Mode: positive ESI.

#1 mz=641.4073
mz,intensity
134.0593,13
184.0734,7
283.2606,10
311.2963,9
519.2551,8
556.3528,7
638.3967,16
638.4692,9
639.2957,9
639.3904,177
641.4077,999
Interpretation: Ion formula probably C36H58NaO8+. A better scan would help confirm this. RT = 8.4 min

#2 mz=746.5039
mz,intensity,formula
164.0084,107,C2H8NNaO4P+
184.0733,999,
185.0764,65,
279.2689,66,
361.2739,256,
387.2895,85,
390.2761,67,
602.5205,148,
603.5312,85,
605.4868,72,
605.5470,111,
609.5237,59,C39H70NaO3+ (loss of C2H4NO4P)
703.4678,144,C39H69NaO7P+ (loss of C2H5N)
704.4711,64,
743.5041,84,
744.0044,64,
744.5027,59,
746.5114,171,C41H74NNaO7P+ (precursor)
Interpretation: Ion formula probably C41H74NNaO7P+. RT = 8.7 min

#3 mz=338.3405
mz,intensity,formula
69.0700,434,C5H9+
83.0857,832,C6H11+
95.0854,439,C7H11+
97.0647,546,C6H9O+
97.1006,964,C7H13+
100.0752,720,C5H10NO+
107.0849,533,
109.1004,606,
111.0794,660,
114.0913,698,C6H12NO+
121.1004,687,
125.0961,398,C8H13O+
128.1069,568,C7H14NO+
135.1166,687,C10H15+
149.1319,857,
163.1478,457,
303.3031,566,
338.3414,999,C22H44NO+ (precursor)
Interpretation: C22H44NO+; most likely C22H43NO as [M+H]+. No structure assigned. Class: Fatty Acyls. RT = 9.2 min

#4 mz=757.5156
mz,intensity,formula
86.0974,25,
146.9814,209,C3HNO6+•
164.9912,19,
184.0727,999,C9H12O4+•
185.0755,38,
441.2358,17,
549.4843,27,
551.4989,49,
571.4622,43,
573.4781,65,
574.4804,15,
695.4526,45,
696.4601,27,
697.4706,81,
698.4731,29,
754.5294,69,
755.5306,42,
757.5163,297,C40H74N2O9P+ (precursor)
Interpretation: A weak lead: PS O-34:5, C40H70NO9P, [M+NH4]+. A better scan would help confirm this. RT = 9.4 min

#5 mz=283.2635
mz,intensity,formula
71.0872,308,
79.0542,330,C6H7+
81.0681,464,
83.0852,674,C6H11+
88.0749,639,
93.0693,715,C7H9+ (loss of C11H26O2)
95.0855,553,C7H11+ (loss of C11H24O2)
97.0670,407,
97.0995,390,
102.0916,449,
107.0840,922,
109.1025,565,C8H13+ (loss of C10H22O2)
111.0819,516,C7H11O+ (loss of C11H24O)
121.1030,540,
123.1193,279,
135.1179,540,C10H15+ (loss of C8H20O2)
139.1117,390,C9H15O+ (loss of C9H20O)
149.1329,999,C11H17+ (loss of C7H18O2)
Interpretation: C18H35O2+; most likely C18H34O2 as [M+H]+. No structure assigned. RT = 8.4 min

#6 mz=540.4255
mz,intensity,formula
81.0718,28,
102.0916,110,C5H12NO+
104.1071,53,C5H14NO+
123.0933,20,
123.1174,218,C9H15+
124.1221,34,
128.1056,21,
184.0745,214,C9H12O4+•
283.2648,308,C18H35O2+
284.2663,82,
300.2921,36,
340.3211,999,C21H42NO2+
341.3246,283,
342.3272,49,
355.3176,25,
366.3398,57,C23H44NO2+ (loss of C8H14O4)
538.3787,41,
540.4272,310,C31H58NO6+ (precursor)
Interpretation: C31H58NO6+; most likely C31H57NO6 as [M+H]+. No structure assigned. Class: Fatty Acyls. RT = 7.3 min.
Possible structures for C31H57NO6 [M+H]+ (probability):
0.23 CCCCCCCCCCCCCCCC(=O)OCCN1C(C)(C)CC(OC(=O)CCC(=O)O)CC1(C)C (in silico)
0.77 other

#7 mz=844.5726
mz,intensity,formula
146.9811,40,C3HNO6+•
184.0744,110,C5H15NO4P+
216.9176,31,
226.9482,69,C3H2NO9P+•
265.9561,30,
663.4876,30,C39H67O8+ (loss of C6H16NO3P)
780.5577,47,C44H79NO8P+ (loss of CH2O2 + H2O)
781.5523,51,
841.5588,32,
842.5834,44,
844.5750,999,C45H83NO11P+ (precursor)
Interpretation: Ion formula probably C45H83NO11P+. A better scan would help confirm this. RT = 10.1 min

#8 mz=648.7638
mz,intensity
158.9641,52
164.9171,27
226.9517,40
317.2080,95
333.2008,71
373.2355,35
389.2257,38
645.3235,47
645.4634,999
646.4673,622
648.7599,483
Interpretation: Reads as inorganic or metal-containing ion. A better scan would help confirm this. RT = 10.0 min

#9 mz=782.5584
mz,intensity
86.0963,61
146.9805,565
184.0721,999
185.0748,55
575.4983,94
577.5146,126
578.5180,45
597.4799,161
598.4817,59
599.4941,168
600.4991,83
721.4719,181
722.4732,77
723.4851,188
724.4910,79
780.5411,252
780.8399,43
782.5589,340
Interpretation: Precursor loses C3H9N to 723.4851. By mass alone: 86.0963 C5H12N+. Formula: undetermined. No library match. RT = 9.6 min

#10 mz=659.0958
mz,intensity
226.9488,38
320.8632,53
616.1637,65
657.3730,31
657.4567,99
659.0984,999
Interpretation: Reads as inorganic or metal-containing ion. A better scan would help confirm this. RT = 9.7 min

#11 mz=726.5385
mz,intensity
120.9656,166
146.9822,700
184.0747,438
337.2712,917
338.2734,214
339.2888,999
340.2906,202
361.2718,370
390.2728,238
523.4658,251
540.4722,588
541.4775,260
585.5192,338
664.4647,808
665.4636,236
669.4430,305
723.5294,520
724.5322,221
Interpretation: Ion formula probably C41H77NO7P+. A better scan would help confirm this. RT = 9.3 min

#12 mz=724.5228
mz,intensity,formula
146.9807,149,
164.0077,238,
184.0735,229,
279.2662,301,C17H36NaO+
337.2722,302,C19H38NaO3+
339.2891,338,
361.2705,999,
362.2754,234,
364.2608,180,
544.5007,120,
585.5216,229,C37H70NaO3+ (loss of C2H6NO4P)
668.4976,137,
669.4429,122,
679.4644,295,
680.4660,176,C36H68NNaO7P+ (loss of C3H8)
722.5020,319,
722.7996,149,
724.5187,125,
Interpretation: Ion formula probably C39H76NNaO7P+. RT = 9.1 min

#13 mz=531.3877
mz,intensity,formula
102.0902,30,
142.0849,5,
311.2951,216,C20H39O2+
312.2990,46,
313.2940,6,
349.1873,7,
408.3453,17,
409.3496,9,
531.3873,999,C27H56NaO8+ (precursor)
Interpretation: C27H56NaO8+; most likely C27H56O8 as [M+Na]+. No structure assigned. Class: Organooxygen compounds. This ion alone may not settle the call. RT = 7.5 min

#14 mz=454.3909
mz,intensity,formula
85.0296,875,C4H5O2+
86.0329,62,
142.9386,63,
144.1039,54,
168.0329,135,
186.0432,152,
311.2920,65,
317.1824,83,
395.3249,120,
396.3217,56,
452.2212,56,
454.3899,999,C27H52NO4+ (precursor)
Interpretation: Ion formula C27H52NO4+; adduct and structure open. Class: Fatty Acyls. A better scan would help confirm this. RT = 7.6 min

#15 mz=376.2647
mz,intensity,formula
86.0610,199,C4H8NO+
91.0549,52,C7H7+
98.0608,31,
117.0705,163,C9H9+
119.0861,626,C9H11+
120.0894,57,
129.0697,34,
130.0786,33,
131.0862,128,C10H11+
143.0862,35,
145.1021,999,C11H13+
146.1044,132,
157.1007,37,
159.1175,398,C12H15+
160.1216,80,
171.1170,49,C13H15+
185.1331,91,C14H17+ (loss of C12H17NO)
376.2656,91,C26H34NO+ (precursor)
Interpretation: Ion formula probably C26H34NO+. RT = 7.5 min

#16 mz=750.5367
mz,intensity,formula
119.0860,92,C9H11+
120.9654,81,
131.0858,70,C10H11+
164.0085,201,C2H8NNaO4P+
184.0741,999,
203.1802,128,C15H23+
361.2732,525,
362.2754,149,
385.2747,79,
387.2892,202,
390.2751,108,C18H42NNaO4P+
609.5156,94,
610.5259,82,C40H68NO3+ (loss of CH10NaO4P)
611.5360,75,
705.4730,122,
707.4905,91,
747.5085,174,
748.5057,175,
Interpretation: Ion formula probably C41H78NNaO7P+. This ion alone may not settle the call. RT = 9.0 min

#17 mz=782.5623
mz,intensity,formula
86.0964,26,
146.9815,88,C2H5NaO4P+
184.0730,999,
185.0767,43,
577.5177,29,
597.4559,37,
598.4815,20,
599.5009,44,
600.5037,21,
621.4818,21,
721.4595,39,
723.4916,49,
724.4990,30,
779.4983,181,
780.0194,69,
780.5032,94,
781.0141,16,
782.5640,119,C42H82NNaO8P+ (precursor)
Interpretation: Ion formula probably C42H82NNaO8P+. RT = 8.9 min

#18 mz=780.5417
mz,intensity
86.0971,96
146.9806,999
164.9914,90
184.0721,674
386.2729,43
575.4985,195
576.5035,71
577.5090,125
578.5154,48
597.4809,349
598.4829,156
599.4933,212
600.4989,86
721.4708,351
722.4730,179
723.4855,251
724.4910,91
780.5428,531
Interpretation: Precursor loses C3H9N to 721.4708. By mass alone: 86.0971 C5H12N+. Formula: undetermined. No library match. RT = 9.7 min

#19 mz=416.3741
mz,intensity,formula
70.0659,49,C4H8N+
88.0774,92,
114.0915,106,C6H12NO+
132.1019,993,C6H14NO2+
133.1068,55,
150.1123,36,
184.0721,54,
311.2568,65,
311.2963,999,C20H39O2+ (loss of C4H11NO2)
312.2983,236,
313.2988,60,
416.3749,236,C24H50NO4+ (precursor)
Interpretation: [M+H]+ of C24H49NO4; a weak lead is CCCCCCCCCCCCCCCCCC(=O)OCCN(CCO)CCO or something close to it. Class: Fatty Acyls. RT = 7.4 min.
Possible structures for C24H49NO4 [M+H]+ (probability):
0.61 CCCCCCCCCCCCCCCCCC(=O)OCCN(CCO)CCO
0.39 other

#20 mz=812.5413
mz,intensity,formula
86.0969,88,C5H12N+
146.9821,240,C2H5NaO4P+
184.0740,999,
185.0762,49,
625.5175,56,
626.5200,67,C40H68NO4+ (loss of C2H12NaO6P)
627.5303,46,
629.4755,857,
630.4788,344,
631.4811,74,
749.5089,50,
750.5125,73,
753.4681,775,C39H71NaO10P+ (loss of C3H9N)
754.4714,357,
755.4750,86,
809.5850,122,
810.5933,70,
812.5416,614,C42H80NNaO10P+ (precursor)
Interpretation: Ion formula probably C42H80NNaO10P+. Class: Glycerophospholipids. RT = 8.4 min

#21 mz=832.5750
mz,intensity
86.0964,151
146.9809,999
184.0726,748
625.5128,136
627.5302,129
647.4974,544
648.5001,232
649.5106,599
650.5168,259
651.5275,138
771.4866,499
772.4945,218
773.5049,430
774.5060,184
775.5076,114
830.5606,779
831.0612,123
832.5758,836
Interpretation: Precursor loses C3H9N to 773.5049. By mass alone: 86.0964 C5H12N+. Formula: undetermined. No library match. RT = 9.4 min

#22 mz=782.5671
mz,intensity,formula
86.0972,28,
125.0011,17,
146.9821,111,
184.0740,999,C5H15NO4P+
185.0766,47,
575.5028,14,
577.5178,25,
596.4742,10,
597.4857,26,
598.4833,13,
599.5018,42,
600.5043,18,
721.4756,35,
723.4918,49,
724.4985,16,
779.5460,12,
780.5488,54,
782.5690,122,C44H81NO8P+ (precursor)
Interpretation: Ion formula probably C44H81NO8P+. Class: Glycerophospholipids. RT = 8.4 min

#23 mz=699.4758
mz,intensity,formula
97.0650,28,
124.9998,37,
184.0732,999,C5H15NO4P+
185.0761,53,
226.9506,45,
279.2676,35,
311.2550,42,
313.2747,34,
335.2600,24,
337.2718,131,C16H37N2O5+
338.2733,26,
339.2891,218,C21H39O3+
340.2984,24,
364.2586,49,
447.2921,25,
559.5068,31,
674.4362,40,
699.4760,855,C37H68N2O8P+ (precursor)
Interpretation: Ion formula probably C37H68N2O8P+. RT = 8.9 min

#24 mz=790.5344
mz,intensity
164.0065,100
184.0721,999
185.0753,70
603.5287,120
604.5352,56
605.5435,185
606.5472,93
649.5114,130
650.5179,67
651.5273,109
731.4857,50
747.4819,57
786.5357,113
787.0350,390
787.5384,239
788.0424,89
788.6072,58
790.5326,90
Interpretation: Ion formula probably C45H77NO8P+. A better scan would help confirm this. RT = 9.5 min

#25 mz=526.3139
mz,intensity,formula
88.0400,116,C3H6NO2+
98.9847,66,H4O4P+
104.1086,251,
106.0508,35,
124.9998,57,C2H6O4P+
155.0099,97,
173.0211,55,C3H10O6P+
184.0742,999,C5H15NO4P+
185.0758,64,
258.1120,52,
267.2670,44,
341.3061,779,C21H41O3+ (loss of C3H8NO6P)
342.3093,170,
354.2990,72,
506.3614,61,
523.3254,78,
524.3347,64,
524.3726,243,
Interpretation: A weak lead: LPS 18:0, C24H48NO9P, [M+H]+. RT = 7.2 min

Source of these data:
Organism or sample type: Mus musculus
MS platform: impact
Preparation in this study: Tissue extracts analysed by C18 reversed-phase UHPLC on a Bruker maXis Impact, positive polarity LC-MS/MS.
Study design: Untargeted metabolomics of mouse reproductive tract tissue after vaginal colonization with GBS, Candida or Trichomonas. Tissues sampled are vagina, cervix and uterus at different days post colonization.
Sample: treatment: Trichomonas colonization; material: vagina; method: C18 RP-UHPLC positive maXis Impact
